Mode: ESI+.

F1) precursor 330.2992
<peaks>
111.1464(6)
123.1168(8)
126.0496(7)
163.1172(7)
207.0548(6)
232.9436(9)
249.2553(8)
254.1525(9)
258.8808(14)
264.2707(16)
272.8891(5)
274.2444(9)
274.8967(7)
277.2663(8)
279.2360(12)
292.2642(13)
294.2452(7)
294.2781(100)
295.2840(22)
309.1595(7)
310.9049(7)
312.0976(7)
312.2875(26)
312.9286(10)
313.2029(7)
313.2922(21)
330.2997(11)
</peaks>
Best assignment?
Neutral losses: H2O to 312.2875, 2 H2O to 294.2781. Best ion formula, uncertain: C19H40NO3+. Observed at 302 s.

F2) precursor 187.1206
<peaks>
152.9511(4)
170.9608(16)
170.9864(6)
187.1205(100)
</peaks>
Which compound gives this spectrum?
The ion is C10H16N2Na+. This ion alone may not settle the call. Observed at 256 s.

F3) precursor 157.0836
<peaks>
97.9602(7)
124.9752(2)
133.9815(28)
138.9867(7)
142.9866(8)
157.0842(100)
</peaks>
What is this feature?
Best ion formula, uncertain: C6H14NaO3+. This scan alone may not settle the call. Observed at 262 s.

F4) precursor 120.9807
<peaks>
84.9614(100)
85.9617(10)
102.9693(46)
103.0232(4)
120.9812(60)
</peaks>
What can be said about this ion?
Probably not a sample metabolite as such: calcium adduct ion, CaCH5O4+. This scan alone may not settle the call. Observed at 334 s.

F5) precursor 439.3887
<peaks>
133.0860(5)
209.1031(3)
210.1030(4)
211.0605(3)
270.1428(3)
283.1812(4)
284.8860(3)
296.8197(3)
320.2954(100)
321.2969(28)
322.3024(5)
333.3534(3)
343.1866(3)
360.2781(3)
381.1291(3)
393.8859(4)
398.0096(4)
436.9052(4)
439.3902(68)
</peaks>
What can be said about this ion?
[M]+ of C26H51N2O3; probably CCCCCC=CCC=CCCCCCCCC(=O)NCCC[N+](C)(C)CC(O)CO or a near isomer. Class: Fatty Acyls. This scan alone may not settle the call. Observed at 328 s.
Structure candidates for C26H51N2O3 [M]+, most likely first: CCCCCC=CCC=CCCCCCCCC(=O)NCCC[N+](C)(C)CC(O)CO (71%); something else (29%)

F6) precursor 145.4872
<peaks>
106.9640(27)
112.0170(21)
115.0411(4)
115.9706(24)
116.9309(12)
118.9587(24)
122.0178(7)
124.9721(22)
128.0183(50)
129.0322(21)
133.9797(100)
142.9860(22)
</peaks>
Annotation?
Likely inorganic or metal-containing ion. Observed at 261 s.

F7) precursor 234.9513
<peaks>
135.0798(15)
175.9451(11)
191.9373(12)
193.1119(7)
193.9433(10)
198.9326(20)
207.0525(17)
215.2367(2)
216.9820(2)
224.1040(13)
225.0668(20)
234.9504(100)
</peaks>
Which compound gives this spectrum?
Likely inorganic or metal-containing ion. This scan alone may not settle the call. Observed at 254 s.

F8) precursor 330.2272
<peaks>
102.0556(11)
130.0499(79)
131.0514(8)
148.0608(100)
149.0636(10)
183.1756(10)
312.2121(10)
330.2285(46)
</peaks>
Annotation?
[M+H]+ of C17H31NO5; probably glutamate dodecanoic acid, CCCCCCCCCCCC(=O)NC(CCC(=O)O)C(=O)O or a near isomer. Class: Carboxylic acids and derivatives. Observed at 314 s.
Structure candidates for C17H31NO5 [M+H]+, most likely first: glutamate dodecanoic acid, CCCCCCCCCCCC(=O)NC(CCC(=O)O)C(=O)O (87%); something else (13%)

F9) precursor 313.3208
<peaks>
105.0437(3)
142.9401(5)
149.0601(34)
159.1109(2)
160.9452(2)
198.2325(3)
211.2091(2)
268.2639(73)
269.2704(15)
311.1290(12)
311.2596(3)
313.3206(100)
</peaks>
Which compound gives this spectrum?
Neutral losses: C2H7N to 268.2639. Best ion formula, uncertain: C19H41N2O+. This scan alone may not settle the call. Observed at 323 s.
Structure candidates for C19H40N2O [M+H]+, most likely first: N-[3-(dimethylamino)propyl]tetradecanamide, CCCCCCCCCCCCCC(=O)NCCCN(C)C (12%); N-[2-(dimethylamino)ethyl]pentadecanamide, CCCCCCCCCCCCCCC(=O)NCCN(C)C (6%); something else (82%)

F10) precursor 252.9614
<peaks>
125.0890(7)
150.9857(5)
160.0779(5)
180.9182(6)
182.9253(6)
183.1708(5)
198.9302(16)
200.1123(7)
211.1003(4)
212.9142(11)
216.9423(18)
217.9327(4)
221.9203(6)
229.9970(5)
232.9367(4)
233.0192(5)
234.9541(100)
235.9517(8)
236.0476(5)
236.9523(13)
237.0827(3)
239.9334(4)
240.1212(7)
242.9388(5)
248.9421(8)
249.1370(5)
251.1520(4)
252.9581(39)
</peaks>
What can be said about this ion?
Likely inorganic or metal-containing ion. Observed at 299 s.

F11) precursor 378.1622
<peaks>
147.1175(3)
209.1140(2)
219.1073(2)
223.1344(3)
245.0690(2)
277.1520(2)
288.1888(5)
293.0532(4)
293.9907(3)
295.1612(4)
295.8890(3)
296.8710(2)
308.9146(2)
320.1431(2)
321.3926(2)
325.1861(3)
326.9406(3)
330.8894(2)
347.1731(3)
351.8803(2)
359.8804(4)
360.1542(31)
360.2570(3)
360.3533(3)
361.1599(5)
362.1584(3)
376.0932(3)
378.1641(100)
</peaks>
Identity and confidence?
Neutral losses: H2O to 360.1542. [M+H]+ of C21H25ClFNO2; best candidate, uncertain: Reduced haloperidol, OC(CCCN1CCC(O)(c2ccc(Cl)cc2)CC1)c1ccc(F)cc1. Observed at 296 s.
Structure candidates for C21H25ClFNO2 [M+H]+, most likely first: Reduced haloperidol, OC(CCCN1CCC(O)(c2ccc(Cl)cc2)CC1)c1ccc(F)cc1 (58%); something else (42%)

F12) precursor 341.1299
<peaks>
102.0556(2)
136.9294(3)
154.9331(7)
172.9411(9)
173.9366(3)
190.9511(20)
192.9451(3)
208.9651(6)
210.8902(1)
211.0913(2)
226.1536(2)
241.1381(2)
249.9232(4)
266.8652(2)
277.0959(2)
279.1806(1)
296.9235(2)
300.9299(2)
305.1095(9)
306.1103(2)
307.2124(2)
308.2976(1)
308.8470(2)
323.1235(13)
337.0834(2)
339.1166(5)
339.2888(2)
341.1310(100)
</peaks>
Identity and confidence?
Neutral losses: 2 H2O to 305.1095. Low-mass fragments fit 102.0556 C4H8NO2+. Observed at 322 s.

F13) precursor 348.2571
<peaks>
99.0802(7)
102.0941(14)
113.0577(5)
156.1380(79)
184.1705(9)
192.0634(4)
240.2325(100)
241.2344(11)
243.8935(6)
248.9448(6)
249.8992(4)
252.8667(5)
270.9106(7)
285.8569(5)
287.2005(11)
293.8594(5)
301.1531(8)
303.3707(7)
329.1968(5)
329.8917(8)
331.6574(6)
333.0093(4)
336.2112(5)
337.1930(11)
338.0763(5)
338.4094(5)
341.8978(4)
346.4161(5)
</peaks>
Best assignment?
Ranked ion formulas (unconfirmed): C21H34NO3+ (score 0.09, explains 41%). Observed at 275 s.

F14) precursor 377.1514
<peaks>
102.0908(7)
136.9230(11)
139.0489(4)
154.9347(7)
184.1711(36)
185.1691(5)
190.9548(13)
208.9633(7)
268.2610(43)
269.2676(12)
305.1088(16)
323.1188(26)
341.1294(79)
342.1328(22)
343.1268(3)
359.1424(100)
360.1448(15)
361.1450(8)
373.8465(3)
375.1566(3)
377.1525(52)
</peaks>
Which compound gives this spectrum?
Neutral losses: H2O to 359.1424, 2 H2O to 341.1294, 3 H2O to 323.1188. Best ion formula, uncertain: C19H22FN2O5+. Class: Quinolines and derivatives. Observed at 321 s.

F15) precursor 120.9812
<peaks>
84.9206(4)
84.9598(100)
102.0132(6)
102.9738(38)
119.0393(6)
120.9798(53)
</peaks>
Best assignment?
Likely inorganic or metal-containing ion. This scan alone may not settle the call. Observed at 302 s.

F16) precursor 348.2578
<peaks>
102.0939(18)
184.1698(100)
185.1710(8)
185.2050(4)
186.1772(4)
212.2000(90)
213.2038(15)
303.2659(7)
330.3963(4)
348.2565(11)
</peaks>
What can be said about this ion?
Ranked ion formulas (unconfirmed): C18H38NO3S+ (score 0.09, explains 35%). Observed at 269 s.

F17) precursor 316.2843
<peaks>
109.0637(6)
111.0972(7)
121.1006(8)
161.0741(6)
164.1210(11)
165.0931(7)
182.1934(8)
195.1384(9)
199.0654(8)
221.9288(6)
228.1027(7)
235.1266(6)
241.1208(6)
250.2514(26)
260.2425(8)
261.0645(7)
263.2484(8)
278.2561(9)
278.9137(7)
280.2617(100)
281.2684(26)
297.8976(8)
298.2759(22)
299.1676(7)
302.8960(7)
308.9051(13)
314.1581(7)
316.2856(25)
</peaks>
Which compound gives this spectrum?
Neutral losses: H2O to 298.2759, 2 H2O to 280.2617. Best ion formula, uncertain: C18H38NO3+. Observed at 287 s.

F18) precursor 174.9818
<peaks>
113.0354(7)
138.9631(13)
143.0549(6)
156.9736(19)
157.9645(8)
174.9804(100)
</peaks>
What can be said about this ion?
Likely inorganic or metal-containing ion. This scan alone may not settle the call. Observed at 261 s.

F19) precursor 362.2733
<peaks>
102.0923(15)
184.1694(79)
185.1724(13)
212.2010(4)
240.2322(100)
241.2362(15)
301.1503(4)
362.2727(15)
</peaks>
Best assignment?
Best ion formula, uncertain: C18H37N2O5+. The selected precursor is its M+1 isotope peak. Observed at 294 s.

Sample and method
Organism or sample type: Homo sapiens
Mass spectrometer: maXis
Study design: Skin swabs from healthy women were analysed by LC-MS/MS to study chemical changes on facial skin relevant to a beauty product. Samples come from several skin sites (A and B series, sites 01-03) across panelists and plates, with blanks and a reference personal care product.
Material: facial skin swab
Clinical group: healthy
Extract: ethanol-water 1:1
Method: C18 reverse phase, ESI positive, maXis
Dataset: Shiseido skin samples
